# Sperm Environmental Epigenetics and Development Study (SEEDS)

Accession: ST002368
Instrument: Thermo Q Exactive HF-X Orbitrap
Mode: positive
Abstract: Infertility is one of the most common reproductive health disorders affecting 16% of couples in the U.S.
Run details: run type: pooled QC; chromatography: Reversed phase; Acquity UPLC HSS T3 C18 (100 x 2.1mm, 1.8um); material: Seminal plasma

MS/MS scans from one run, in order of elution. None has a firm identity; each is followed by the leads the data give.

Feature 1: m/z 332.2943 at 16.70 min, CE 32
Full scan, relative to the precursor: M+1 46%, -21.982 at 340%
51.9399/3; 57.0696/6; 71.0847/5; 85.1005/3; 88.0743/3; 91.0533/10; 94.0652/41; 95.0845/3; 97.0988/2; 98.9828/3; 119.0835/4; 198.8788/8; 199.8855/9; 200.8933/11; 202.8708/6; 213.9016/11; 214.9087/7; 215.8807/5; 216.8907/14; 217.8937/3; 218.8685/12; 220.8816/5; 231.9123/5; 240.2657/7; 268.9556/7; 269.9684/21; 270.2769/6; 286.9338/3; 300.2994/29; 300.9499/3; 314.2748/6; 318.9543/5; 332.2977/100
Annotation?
Fragments with one fitting formula: 94.0652 C6H8N+, 57.0696 C4H9+. No formula scored well. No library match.

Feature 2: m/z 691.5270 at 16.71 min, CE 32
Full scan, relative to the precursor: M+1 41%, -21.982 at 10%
172.8652/1; 172.9007/1; 209.0791/1 C9H14NaO4+; 341.3045/2 C21H41O3+; 351.2307/3 C22H32NaO2+; 407.2607/1; 691.5283/100 C43H72NaO5+ precursor
Which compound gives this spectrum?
Tentative composition C43H72NaO5+.

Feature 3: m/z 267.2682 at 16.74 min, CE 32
55.0547/13 C4H7+; 57.0702/73 C4H9+; 67.0547/32 C5H7+; 69.0698/24 C5H9+ (C13H26O lost); 71.0857/54 C5H11+ (C13H24O lost); 80.9483/13; 81.0701/54 C6H9+ (C12H26O lost); 83.0853/34 C6H11+ (C12H24O lost); 85.0644/6 C5H9O+ (C13H26 lost); 85.1011/32 C6H13+ (C12H22O lost); 95.0857/100 C7H11+ (C11H24O lost); 97.1015/33 C7H13+ (C11H22O lost); 104.9484/34; 106.9639/76; 109.1017/48 C8H13+ (C10H22O lost); 111.1169/17 C8H15+ (C10H20O lost); 116.9486/8; 118.9643/17; 120.9802/11; 123.1168/17 C9H15+ (C9H20O lost); 134.1177/6; 137.1323/10 C10H17+ (C8H18O lost); 202.9441/7; 220.9566/57; 222.8832/6; 234.9716/7; 238.9672/32; 267.2663/12 C18H35O+ precursor
What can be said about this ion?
Tentative composition C18H35O+. Confidence 0.52. The spectrum may be mixed.

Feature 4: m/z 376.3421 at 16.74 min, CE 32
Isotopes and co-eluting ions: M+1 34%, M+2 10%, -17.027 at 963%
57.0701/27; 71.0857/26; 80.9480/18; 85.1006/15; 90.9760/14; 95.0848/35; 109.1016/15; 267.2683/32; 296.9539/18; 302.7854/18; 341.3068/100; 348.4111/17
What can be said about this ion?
The ion is C21H46NO4+.

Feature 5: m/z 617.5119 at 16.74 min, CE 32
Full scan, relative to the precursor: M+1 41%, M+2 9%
313.2740/1 C19H37O3+; 335.2557/1 C19H36NaO3+; 339.2895/1 C21H39O3+; 617.5116/100 C37H70NaO5+ precursor
What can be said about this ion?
Tentative composition C37H70NaO5+.

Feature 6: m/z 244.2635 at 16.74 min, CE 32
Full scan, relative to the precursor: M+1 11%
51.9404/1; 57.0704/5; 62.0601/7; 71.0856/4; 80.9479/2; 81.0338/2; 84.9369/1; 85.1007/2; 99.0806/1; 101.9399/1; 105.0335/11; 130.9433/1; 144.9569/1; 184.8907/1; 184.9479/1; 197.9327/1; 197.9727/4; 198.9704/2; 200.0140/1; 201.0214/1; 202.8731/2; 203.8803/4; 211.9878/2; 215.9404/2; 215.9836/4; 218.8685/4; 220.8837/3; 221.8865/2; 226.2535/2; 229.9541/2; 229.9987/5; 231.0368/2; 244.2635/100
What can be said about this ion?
Ion C15H34NO+, likely [M+H]+ of C15H33NO; structure open.

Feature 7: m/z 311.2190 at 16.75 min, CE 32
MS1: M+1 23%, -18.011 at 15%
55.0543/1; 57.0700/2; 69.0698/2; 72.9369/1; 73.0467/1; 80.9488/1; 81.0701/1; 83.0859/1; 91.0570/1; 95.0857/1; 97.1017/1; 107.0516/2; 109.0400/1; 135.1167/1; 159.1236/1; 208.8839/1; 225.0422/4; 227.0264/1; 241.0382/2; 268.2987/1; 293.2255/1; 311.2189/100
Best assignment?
Probably not a sample metabolite as such: magnesium adduct ion, MgC18H32ONa+. Confidence 0.97.

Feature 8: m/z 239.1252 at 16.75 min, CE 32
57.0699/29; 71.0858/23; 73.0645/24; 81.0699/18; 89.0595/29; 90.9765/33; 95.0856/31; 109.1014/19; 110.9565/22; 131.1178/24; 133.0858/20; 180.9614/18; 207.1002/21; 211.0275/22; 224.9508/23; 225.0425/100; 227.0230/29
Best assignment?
Likely metal adduct ion. A better scan would help confirm this. Confidence 0.90. The spectrum may be mixed.

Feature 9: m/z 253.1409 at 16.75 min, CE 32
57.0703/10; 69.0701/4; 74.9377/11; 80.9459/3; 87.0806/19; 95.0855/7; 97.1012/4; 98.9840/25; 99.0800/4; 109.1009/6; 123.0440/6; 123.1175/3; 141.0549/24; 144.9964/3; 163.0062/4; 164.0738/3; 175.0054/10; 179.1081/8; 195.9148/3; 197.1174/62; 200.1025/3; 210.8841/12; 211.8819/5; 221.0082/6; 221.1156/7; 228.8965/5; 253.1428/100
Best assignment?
Fragments with one fitting formula: 123.1175 C9H15+, 109.1009 C8H13+, 97.1012 C7H13+, 95.0855 C7H11+, 87.0806 C5H11O+, 69.0701 C5H9+, 57.0703 C4H9+. No formula scored well. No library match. The spectrum may be mixed.

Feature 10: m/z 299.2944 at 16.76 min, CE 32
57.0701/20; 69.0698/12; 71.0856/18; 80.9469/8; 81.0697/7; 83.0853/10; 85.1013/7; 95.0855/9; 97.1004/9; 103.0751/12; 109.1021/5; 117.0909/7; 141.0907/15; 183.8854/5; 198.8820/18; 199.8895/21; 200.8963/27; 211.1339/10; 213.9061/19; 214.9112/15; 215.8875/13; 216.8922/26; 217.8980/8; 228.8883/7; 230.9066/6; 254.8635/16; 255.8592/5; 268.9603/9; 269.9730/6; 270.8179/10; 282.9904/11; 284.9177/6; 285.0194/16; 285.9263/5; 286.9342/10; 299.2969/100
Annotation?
Fragments with one fitting formula: 117.0909 C6H13O2+, 103.0751 C5H11O2+, 95.0855 C7H11+, 85.1013 C6H13+, 83.0853 C6H11+, 81.0697 C6H9+, 71.0856 C5H11+, 69.0698 C5H9+, 57.0701 C4H9+. No formula scored well. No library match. The spectrum may be mixed.

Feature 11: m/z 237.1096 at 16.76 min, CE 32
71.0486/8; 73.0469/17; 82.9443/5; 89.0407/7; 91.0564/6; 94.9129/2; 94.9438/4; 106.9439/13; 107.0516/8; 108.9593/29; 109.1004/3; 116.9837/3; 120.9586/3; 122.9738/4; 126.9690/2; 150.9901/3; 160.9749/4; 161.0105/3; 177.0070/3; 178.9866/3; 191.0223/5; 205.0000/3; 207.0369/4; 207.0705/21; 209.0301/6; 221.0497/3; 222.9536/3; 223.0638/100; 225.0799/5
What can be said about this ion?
Likely siloxane background ion. Confidence 0.95. The spectrum may be mixed.

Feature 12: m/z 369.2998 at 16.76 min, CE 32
57.0700/42 C4H9+; 67.0541/12 C5H7+; 69.0703/21 C5H9+; 71.0856/46 C5H11+; 80.9476/18; 81.0702/31 C6H9+; 83.0857/26 C6H11+; 85.1012/25 C6H13+; 95.0850/62 C7H11+; 97.1012/19 C7H13+; 107.0853/13 C8H11+; 109.1009/41 C8H13+; 111.1167/15 C8H15+; 119.0854/13 C9H11+; 121.1018/24 C9H13+; 123.1176/27 C9H15+; 133.1010/21 C10H13+; 135.1169/38 C10H15+; 137.1318/13 C10H17+; 147.1170/61 C11H15+; 149.1325/29 C11H17+; 156.9330/11; 161.1320/56 C12H17+; 163.1490/13 C12H19+; 165.1640/13 C12H21+; 175.1485/29 C13H19+ (C9H22O4 lost); 189.1656/17; 215.1802/22; 259.2433/12; 302.9458/11; 335.1686/24; 337.1826/100; 355.1951/30
Annotation?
The ion is C22H41O4+. Confidence 0.95. The spectrum may be mixed.

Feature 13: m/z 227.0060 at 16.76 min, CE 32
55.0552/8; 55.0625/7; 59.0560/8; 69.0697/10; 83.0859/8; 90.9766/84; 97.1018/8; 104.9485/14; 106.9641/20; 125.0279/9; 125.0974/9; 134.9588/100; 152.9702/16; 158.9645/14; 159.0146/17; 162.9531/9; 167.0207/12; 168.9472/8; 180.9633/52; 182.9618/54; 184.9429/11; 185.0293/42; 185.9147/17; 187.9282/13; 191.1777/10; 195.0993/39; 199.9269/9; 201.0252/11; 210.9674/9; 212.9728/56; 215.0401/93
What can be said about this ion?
Likely inorganic or metal-containing ion. Confidence 0.80. The spectrum may be mixed.

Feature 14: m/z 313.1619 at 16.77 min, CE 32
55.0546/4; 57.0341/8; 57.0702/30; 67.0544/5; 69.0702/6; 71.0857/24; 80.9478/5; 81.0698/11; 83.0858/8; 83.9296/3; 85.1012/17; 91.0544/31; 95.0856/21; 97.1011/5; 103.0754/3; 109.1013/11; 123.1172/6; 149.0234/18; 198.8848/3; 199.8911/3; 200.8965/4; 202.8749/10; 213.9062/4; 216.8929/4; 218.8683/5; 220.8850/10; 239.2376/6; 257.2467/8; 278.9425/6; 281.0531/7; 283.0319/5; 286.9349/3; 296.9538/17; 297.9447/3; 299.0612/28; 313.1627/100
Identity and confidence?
Fragments with one fitting formula: 123.1172 C9H15+, 109.1013 C8H13+, 103.0754 C5H11O2+, 97.1011 C7H13+, 95.0856 C7H11+, 91.0544 C7H7+, 85.1012 C6H13+, 83.0858 C6H11+, 81.0698 C6H9+, 71.0857 C5H11+, 69.0702 C5H9+, 67.0544 C5H7+, 57.0702 C4H9+, 57.0341 C3H5O+, 55.0546 C4H7+. Commonly read as 91.0544 (benzyl or tropylium), though other structures fit. No formula scored well. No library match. The spectrum may be mixed.

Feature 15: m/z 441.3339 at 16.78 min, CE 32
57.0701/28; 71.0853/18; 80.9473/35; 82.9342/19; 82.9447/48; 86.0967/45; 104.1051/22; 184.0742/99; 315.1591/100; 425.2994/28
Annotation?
Fragments with one fitting formula: 86.0967 C5H12N+, 71.0853 C5H11+, 57.0701 C4H9+. No formula scored well. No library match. The spectrum may be mixed.
